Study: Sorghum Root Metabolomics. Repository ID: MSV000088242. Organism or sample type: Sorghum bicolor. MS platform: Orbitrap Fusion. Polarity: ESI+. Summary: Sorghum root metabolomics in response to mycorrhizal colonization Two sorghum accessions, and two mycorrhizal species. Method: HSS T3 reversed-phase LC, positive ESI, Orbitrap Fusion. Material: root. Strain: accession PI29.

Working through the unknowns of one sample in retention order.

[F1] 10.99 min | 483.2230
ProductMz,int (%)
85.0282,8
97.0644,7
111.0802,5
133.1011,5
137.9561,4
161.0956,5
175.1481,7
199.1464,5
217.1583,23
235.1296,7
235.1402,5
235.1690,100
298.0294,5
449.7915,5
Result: Low-mass fragments fit 111.0802 C7H11O+, 97.0644 C6H9O+, 85.0282 C4H5O2+.

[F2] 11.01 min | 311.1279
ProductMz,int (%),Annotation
137.0597,54,C8H9O2+
187.0757,13,C12H11O2+
190.0778,10,
191.0856,46,C15H11+
218.0728,10,C16H10O+•
219.0805,88,C16H11O+
220.0885,11,C16H12O+•
236.0833,24,C16H12O2+•
247.0753,28,C17H11O2+
251.1069,100,
264.0784,17,
279.1019,19,
281.0811,15,
296.1044,14,
Result: Ion formula C19H19O4+; adduct and structure open. Confidence 1.00.

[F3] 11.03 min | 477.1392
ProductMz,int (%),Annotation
85.0277,4,
151.0383,8,C8H7O3+
187.0756,5,C12H11O2+
198.0650,4,
211.0751,25,C14H11O2+
229.0858,100,C14H13O3+
320.3590,4,
383.7531,4,
Result: C23H25O11+; most likely C23H24O11 as [M+H]+. No structure assigned. Confidence 0.81.

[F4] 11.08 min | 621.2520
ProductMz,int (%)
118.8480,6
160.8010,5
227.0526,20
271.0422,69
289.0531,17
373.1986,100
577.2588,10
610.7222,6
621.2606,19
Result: C29H42NaO13+; most likely C29H42O13 as [M+Na]+. No structure assigned.

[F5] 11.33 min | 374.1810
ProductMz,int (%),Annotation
93.0695,31,C7H9+
105.0695,18,C8H9+
107.0850,18,C8H11+
109.0642,23,C7H9O+
121.0644,37,C8H9O+
127.0746,18,C7H11O2+
147.1165,53,C11H15+
157.1008,40,C12H13+
171.1164,84,C13H15+
175.1114,48,C12H15O+
189.1272,64,C13H17O+
199.1114,73,C14H15O+
217.1221,100,C14H17O2+
235.1330,36,C14H19O3+
Result: C17H28NO8+; most likely C17H24O8 as [M+NH4]+. No structure assigned. Confidence 0.86.

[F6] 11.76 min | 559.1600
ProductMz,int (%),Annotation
140.8188,4,
245.0800,6,C14H13O4+
271.0304,4,
271.0602,100,C15H11O5+
297.0757,74,C17H13O5+
299.2576,11,
423.1060,5,C23H19O8+
433.1295,17,
476.8402,4,
Result: Best ion formula, uncertain: C31H27O10+. Confidence 0.51.
Possible structures for C31H28O11 [M+H-H2O]+ (probability): 19% Oc1cc(O)c2c(c1)OC(c1ccc(O)c(O)c1)C(O)C2c1c(O)cc(O)c2c1CC(c1ccc(O)c(O)c1)C(O)C2; 81% not listed

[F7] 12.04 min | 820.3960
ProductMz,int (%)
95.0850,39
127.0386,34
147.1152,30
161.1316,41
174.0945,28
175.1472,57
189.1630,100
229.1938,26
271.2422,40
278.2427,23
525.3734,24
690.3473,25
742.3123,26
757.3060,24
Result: Low-mass fragments fit 161.1316 C12H17+, 127.0386 C6H7O3+, 95.0850 C7H11+.

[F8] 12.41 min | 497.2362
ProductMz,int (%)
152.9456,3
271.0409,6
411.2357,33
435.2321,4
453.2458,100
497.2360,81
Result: Best ion formula, uncertain: C23H38NaO10+. This ion alone may not settle the call.

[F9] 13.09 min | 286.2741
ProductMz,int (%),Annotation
86.0596,11,C4H8NO+
100.0752,19,C5H10NO+
118.0864,5,C5H12NO2+
268.2635,100,C17H34NO+
271.0566,8,
286.2750,10,C17H36NO2+ (precursor)
Result: C17H36NO2+; most likely C17H35NO2 as [M+H]+. No structure assigned. Confidence 0.89.

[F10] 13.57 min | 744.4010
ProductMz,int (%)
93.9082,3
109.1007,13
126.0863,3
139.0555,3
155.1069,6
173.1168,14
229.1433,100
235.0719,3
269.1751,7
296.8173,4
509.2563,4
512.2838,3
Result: Low-mass fragments fit 173.1168 C9H17O3+, 109.1007 C8H13+.

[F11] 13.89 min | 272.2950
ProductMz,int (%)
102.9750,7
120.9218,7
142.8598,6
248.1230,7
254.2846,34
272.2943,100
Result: Ion formula C17H38NO+; adduct and structure open.

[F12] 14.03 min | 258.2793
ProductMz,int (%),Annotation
80.0719,3,
85.1009,5,C6H13+
240.2684,66,C16H34N+
258.2791,100,C16H36NO+ (precursor)
Result: C16H36NO+; most likely C16H35NO as [M+H]+. No structure assigned. Confidence 0.85.
Possible structures for C16H35NO [M+H]+ (probability): 10% 16-aminohexadecan-1-ol, NCCCCCCCCCCCCCCCCO; 8% 1-(tridecylamino)propan-2-ol, CCCCCCCCCCCCCNCC(C)O; 82% not listed

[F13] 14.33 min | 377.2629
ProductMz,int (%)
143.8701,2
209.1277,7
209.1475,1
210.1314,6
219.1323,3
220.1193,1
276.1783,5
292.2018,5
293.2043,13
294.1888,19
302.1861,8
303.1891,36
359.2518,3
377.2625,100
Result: Ion formula C21H34N3O3+; adduct and structure open. The selected precursor is its M+1 isotope peak.

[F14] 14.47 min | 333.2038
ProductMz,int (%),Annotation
91.0537,11,C7H7+
92.0578,7,
119.0850,100,C9H11+
120.0885,67,
138.0776,6,
212.2357,13,
213.2410,11,
214.2545,6,
241.2721,7,
Result: C18H30NaO4+; most likely C18H30O4 as [M+Na]+. No structure assigned. Confidence 0.90.

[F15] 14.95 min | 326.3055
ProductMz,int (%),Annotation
95.0850,67,C7H11+
97.1010,74,C7H13+
109.1003,59,C8H13+
185.0501,48,
186.2229,100,
Result: Ion formula C20H40NO2+; adduct and structure open. Confidence 1.00.
